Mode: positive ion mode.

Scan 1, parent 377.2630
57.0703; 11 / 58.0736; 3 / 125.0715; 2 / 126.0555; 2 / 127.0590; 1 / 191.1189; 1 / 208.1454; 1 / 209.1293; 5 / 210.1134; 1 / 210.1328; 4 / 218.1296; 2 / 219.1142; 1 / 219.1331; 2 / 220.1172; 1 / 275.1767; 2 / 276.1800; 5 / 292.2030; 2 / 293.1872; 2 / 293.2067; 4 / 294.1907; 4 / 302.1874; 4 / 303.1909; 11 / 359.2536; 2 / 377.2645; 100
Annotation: The ion is C21H34N3O3+. What was isolated is the M+1 isotope of that ion. tR 70 s. CE 35.

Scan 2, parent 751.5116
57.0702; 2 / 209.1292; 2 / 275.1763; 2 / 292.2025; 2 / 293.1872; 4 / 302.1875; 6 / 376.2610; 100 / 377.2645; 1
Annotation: Best ion formula, uncertain: C42H67N6O6+. Likely class: Benzene and substituted derivatives. (p = 0.81). tR 73 s. CE 35.
Peak formulas, by exact mass: 376.2610 C21H34N3O3+; 302.1875 C17H24N3O2+

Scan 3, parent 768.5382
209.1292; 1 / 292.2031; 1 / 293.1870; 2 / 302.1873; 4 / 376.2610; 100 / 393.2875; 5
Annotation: Tentatively CC(C)(C)C(=O)Nc1cc(NC(=O)C(C)(C)C)cc(NC(=O)C(C)(C)C)c1 (C21H33N3O3, [2M+NH4]+). Another ion of the same compound would help confirm this. (p = 0.55). tR 72 s. CE 35.
Peak formulas, by exact mass: 393.2875 C21H37N4O3+; 376.2610 C21H34N3O3+

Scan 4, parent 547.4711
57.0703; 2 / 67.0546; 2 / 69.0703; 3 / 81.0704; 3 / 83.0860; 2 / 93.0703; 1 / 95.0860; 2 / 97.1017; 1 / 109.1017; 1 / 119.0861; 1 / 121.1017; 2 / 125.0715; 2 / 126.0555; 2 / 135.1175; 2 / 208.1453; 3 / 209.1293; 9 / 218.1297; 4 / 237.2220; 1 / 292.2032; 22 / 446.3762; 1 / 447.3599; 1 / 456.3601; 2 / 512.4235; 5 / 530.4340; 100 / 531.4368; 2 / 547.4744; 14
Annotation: Best ion formula, uncertain: C35H63O4+. A better scan would help confirm this. The spectrum may be mixed. tR 63 s. CE 35.

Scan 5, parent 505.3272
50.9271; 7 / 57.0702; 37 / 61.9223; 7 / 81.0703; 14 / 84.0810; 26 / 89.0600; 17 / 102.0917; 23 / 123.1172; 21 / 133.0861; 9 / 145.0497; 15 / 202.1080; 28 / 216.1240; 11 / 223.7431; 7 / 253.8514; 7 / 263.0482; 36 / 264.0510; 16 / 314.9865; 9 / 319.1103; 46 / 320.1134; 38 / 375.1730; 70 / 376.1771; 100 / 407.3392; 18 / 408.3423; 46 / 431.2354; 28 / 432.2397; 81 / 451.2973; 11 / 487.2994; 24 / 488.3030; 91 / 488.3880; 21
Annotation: Best ion formula, uncertain: C29H47NO4P+. What was isolated is the M+1 isotope of that ion. tR 60 s. CE 35.

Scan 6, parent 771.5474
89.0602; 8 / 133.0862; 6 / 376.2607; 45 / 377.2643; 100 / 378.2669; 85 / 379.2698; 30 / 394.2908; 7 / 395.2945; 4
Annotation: Unknown. tR 73 s. CE 35.

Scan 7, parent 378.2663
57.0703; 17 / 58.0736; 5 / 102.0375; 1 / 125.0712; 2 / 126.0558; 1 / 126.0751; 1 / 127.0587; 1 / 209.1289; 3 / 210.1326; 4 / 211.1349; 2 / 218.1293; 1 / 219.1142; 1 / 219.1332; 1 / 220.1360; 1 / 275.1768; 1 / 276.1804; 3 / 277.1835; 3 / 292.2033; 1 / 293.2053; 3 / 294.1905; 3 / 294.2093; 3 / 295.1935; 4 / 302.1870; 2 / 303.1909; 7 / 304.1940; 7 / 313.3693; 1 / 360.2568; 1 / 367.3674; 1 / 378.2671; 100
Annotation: Tentatively CC(C)(C)C(=O)Nc1cc(NC(=O)C(C)(C)C)cc(NC(=O)C(C)(C)C)c1 (C21H33N3O3, [M+H]+). What was isolated is the M+2 isotope of that ion. (p = 0.64). tR 71 s. CE 35.

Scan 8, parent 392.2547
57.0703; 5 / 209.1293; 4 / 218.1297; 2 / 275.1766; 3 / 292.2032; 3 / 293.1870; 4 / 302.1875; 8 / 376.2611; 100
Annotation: Best ion formula, uncertain: C21H34N3O4+. The spectrum may be mixed. tR 71 s. CE 35.

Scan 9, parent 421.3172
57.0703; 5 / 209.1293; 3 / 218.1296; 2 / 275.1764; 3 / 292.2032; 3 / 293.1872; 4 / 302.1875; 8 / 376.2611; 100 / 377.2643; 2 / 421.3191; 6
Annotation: Tentative formulas, best first: C23H41N4O3+, score 0.78. The first would be C23H40N4O3 as [M+H]+. Assuming C23H41N4O3+: main product ions: 376.2611 C21H34N3O3+, 57.0703 C4H9+. Mass differences fit C2H7N to 376.2611. tR 71 s. CE 35.

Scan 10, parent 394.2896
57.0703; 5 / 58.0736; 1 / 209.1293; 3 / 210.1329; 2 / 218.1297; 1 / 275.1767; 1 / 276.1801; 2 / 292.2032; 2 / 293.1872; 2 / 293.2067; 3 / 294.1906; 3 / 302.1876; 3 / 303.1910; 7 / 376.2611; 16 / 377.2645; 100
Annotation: Best ion formula, uncertain: C21H37N4O3+. What was isolated is the M+1 isotope of that ion. tR 72 s. CE 35.

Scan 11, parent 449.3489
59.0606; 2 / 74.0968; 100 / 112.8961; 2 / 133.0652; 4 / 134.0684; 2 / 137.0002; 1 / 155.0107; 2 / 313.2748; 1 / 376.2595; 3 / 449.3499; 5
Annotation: Tentative formulas, best first: C25H45N4O3+, score 0.72. The first would be C25H44N4O3 as [M+H]+. tR 74 s. CE 35.

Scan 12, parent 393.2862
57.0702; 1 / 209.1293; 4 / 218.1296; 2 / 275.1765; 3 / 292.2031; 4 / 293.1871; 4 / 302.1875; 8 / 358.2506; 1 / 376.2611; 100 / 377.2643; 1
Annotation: Tentatively CC(C)(C)C(=O)Nc1cc(NC(=O)C(C)(C)C)cc(NC(=O)C(C)(C)C)c1 (C21H33N3O3, [M+NH4]+). (p = 0.66). tR 72 s. CE 35.
Peak formulas, by exact mass: 376.2611 C21H34N3O3+ loss of NH3; 293.1871 C16H25N2O3+
Structure candidates for C21H33N3O3 [M+NH4]+, most likely first: 66% CC(C)(C)C(=O)Nc1cc(NC(=O)C(C)(C)C)cc(NC(=O)C(C)(C)C)c1; 5% N-[3,5-bis(2-methylbutanoylamino)phenyl]-2-methylbutanamide, CCC(C)C(=O)Nc1cc(NC(=O)C(C)CC)cc(NC(=O)C(C)CC)c1; 29% none of these

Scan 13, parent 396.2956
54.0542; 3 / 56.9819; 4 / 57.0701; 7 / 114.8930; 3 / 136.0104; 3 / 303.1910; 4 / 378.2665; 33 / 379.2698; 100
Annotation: Mass differences fit NH3 to 379.2698. tR 73 s. CE 35.

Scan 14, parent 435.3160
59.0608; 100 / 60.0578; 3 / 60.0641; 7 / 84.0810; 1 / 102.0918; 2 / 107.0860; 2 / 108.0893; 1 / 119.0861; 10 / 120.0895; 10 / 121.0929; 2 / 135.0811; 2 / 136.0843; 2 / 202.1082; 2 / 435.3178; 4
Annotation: Unassigned. tR 71 s. CE 35.

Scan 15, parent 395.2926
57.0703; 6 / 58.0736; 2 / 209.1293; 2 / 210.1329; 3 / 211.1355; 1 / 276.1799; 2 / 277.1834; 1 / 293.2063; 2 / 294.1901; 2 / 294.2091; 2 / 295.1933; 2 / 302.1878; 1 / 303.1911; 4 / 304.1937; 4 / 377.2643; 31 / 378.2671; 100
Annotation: Best ion formula, uncertain: C21H37N4O3+. What was isolated is the M+2 isotope of that ion. tR 72 s. CE 35.

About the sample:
Sample origin: Vibrio cholerae
Mass spectrometer: Thermo Fusion Orbitrap
Run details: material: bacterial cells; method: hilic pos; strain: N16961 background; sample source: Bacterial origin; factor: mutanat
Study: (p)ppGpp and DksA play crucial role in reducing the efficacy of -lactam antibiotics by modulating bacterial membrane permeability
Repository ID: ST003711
